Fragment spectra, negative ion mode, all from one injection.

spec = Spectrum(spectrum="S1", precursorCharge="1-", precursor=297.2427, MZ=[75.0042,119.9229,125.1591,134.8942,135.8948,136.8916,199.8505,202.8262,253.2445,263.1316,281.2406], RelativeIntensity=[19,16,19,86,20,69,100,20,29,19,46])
Composition C18H33O3-; not identified further. A better scan would help confirm this. Some main peaks are unassigned, so the spectrum may be mixed. RT 5.8 min. CE 30.

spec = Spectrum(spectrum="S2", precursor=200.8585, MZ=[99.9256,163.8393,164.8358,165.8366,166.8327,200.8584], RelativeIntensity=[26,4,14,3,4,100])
Likely inorganic or metal-containing ion. Estimated probability 0.80. RT 5.8 min. CE 30.

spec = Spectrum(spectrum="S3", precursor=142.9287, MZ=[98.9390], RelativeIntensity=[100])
Likely inorganic or metal-containing ion. Estimated probability 0.80. RT 5.8 min. CE 30.

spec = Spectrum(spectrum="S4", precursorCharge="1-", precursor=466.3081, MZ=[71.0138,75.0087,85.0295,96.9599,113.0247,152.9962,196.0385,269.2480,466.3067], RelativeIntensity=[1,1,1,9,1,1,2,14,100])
Tentative composition C27H45O4S-. The selected precursor is its M+1 isotope peak. Estimated probability 0.70. RT 5.9 min. CE 30.

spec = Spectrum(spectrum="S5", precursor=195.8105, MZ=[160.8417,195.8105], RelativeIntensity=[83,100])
Likely inorganic or metal-containing ion. A better scan would help confirm this. Estimated probability 0.75. RT 5.8 min. CE 30.

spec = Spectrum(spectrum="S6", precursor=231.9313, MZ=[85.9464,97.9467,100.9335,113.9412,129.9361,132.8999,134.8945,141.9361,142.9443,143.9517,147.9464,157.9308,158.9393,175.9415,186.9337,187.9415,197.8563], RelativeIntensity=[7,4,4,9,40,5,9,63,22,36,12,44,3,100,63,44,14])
Likely inorganic or metal-containing ion. Estimated probability 0.80. RT 5.8 min. CE 30.

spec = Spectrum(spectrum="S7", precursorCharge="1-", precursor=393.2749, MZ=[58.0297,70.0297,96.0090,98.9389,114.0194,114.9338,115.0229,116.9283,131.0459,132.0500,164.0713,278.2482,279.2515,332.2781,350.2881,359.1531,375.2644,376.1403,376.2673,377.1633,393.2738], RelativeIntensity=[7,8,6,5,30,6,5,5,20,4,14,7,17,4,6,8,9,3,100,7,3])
C22H37N2O4-; most likely C22H38N2O4 as [M-H]-. No structure assigned. Some main peaks are unassigned, so the spectrum may be mixed. RT 5.8 min. CE 30.

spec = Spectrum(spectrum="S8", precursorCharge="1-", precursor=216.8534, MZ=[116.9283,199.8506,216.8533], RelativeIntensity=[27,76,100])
Likely inorganic or metal-containing ion. Estimated probability 0.80. RT 5.9 min. CE 30.

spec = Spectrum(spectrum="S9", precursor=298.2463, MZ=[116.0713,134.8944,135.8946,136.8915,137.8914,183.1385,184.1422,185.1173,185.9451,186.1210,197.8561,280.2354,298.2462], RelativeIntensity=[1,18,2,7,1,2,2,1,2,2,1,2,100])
Composition C18H33O3-; not identified further. The selected precursor is its M+1 isotope peak. RT 5.9 min. CE 30.

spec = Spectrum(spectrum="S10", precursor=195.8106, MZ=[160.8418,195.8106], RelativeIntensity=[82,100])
Likely inorganic or metal-containing ion. A better scan would help confirm this. Estimated probability 0.69. RT 5.9 min. CE 30.

spec = Spectrum(spectrum="S11", precursorCharge="1-", precursor=499.3068, MZ=[74.0250,100.9335,104.0617,116.9285,155.1482,176.0712,293.8001,453.3004,454.3068,499.3036], RelativeIntensity=[3,5,3,3,2,3,2,54,4,100], ion=["","","","","","","","C29H41O4- (loss of CH2O2)","","precursor"])
Tentative composition C30H43O6-. Estimated probability 0.70. RT 5.9 min. CE 30.

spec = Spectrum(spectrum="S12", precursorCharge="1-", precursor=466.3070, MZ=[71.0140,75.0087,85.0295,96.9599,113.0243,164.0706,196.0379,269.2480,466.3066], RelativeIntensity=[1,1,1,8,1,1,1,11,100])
C27H45O4S-; most likely C27H46O4S as [M-H]-. No structure assigned. The selected precursor is its M+1 isotope peak. Estimated probability 0.79. RT 5.9 min. CE 30.

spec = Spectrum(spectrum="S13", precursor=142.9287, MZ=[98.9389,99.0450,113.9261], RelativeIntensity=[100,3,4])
Likely inorganic or metal-containing ion. Estimated probability 0.80. RT 5.8 min. CE 30.

spec = Spectrum(spectrum="S14", precursorCharge="1-", precursor=465.3035, MZ=[96.9599,353.1774,429.2970,465.3027], RelativeIntensity=[8,1,1,100], ion=["HO4S-","C19H29O4S-","","precursor"])
Tentatively cholesterol sulfate, CC(C)CCCC(C)C1CCC2C3CC=C4CC(OS(=O)(=O)O)CCC4(C)C3CCC12C or a related isomer (C27H46O4S, [M-H]-). Estimated probability 0.52. RT 5.8 min. CE 30.
Structure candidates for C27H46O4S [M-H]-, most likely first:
- 41% cholesterol sulfate, CC(C)CCCC(C)C1CCC2C3CC=C4CC(OS(=O)(=O)O)CCC4(C)C3CCC12C
- 9% CC(CCC(C)(C)C)C1CCC2C3CC=C4CC(OS(=O)(=O)O)CCC4(C)C3CCC12C
- 9% CC(C)CCCC(C)C1CCC2C3CC=C4C(OS(=O)(=O)O)CCCC4(C)C3CCC12C
- 7% CC(C)CCCC(C)C1CC2C3CC=C4CC(OS(=O)(=O)O)CCC4(C)C3CCC2(C)C1
- 5% CC(C)CCCC(C)C1CCC2C3CC=C4CCCC(OS(=O)(=O)O)C4(C)C3CCC12C
- 29% something else

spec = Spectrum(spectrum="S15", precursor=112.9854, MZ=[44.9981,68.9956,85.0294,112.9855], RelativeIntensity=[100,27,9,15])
Composition C2F3O2-; not identified further. Some main peaks are unassigned, so the spectrum may be mixed. RT 5.9 min. CE 30.

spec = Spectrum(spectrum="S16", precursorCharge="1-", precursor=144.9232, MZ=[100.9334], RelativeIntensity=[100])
Likely inorganic or metal-containing ion. A better scan would help confirm this. Estimated probability 0.78. RT 5.9 min. CE 30.

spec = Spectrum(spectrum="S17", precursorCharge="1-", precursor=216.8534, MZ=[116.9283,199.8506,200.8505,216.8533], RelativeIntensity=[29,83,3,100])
Likely inorganic or metal-containing ion. Estimated probability 0.80. RT 5.8 min. CE 30.

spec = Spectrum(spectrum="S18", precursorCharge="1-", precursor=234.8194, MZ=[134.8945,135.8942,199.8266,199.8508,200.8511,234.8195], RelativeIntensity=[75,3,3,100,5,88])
Likely inorganic or metal-containing ion. Estimated probability 0.80. RT 5.8 min. CE 30.

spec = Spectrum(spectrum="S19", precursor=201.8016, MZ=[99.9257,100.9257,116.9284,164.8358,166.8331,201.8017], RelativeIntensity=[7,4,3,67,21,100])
Likely inorganic or metal-containing ion. Estimated probability 0.80. RT 5.8 min. CE 30.

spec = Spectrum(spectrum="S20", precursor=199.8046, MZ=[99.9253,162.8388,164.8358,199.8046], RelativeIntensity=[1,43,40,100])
Likely inorganic or metal-containing ion. A better scan would help confirm this. Estimated probability 0.78. RT 5.8 min. CE 30.

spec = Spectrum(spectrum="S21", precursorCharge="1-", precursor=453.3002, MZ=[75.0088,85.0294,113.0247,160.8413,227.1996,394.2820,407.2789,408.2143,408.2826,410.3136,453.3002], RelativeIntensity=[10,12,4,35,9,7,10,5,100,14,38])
Tentative composition C29H41O4-. A better scan would help confirm this. Some main peaks are unassigned, so the spectrum may be mixed. RT 5.9 min. CE 30.

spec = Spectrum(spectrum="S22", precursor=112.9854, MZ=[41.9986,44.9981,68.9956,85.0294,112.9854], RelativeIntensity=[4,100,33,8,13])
Composition C2F3O2-; not identified further. Some main peaks are unassigned, so the spectrum may be mixed. RT 5.8 min. CE 30.

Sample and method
Species: Mus musculus
Acquired on: Thermo Orbitrap Exploris 120
Strain: C57BL/6J
Material: ileal contents
Extract: 80% methanol-water
Time: 8 weeks
Treatment: sodium fluoride (gavage)
Dose: 24 mg/kg
Data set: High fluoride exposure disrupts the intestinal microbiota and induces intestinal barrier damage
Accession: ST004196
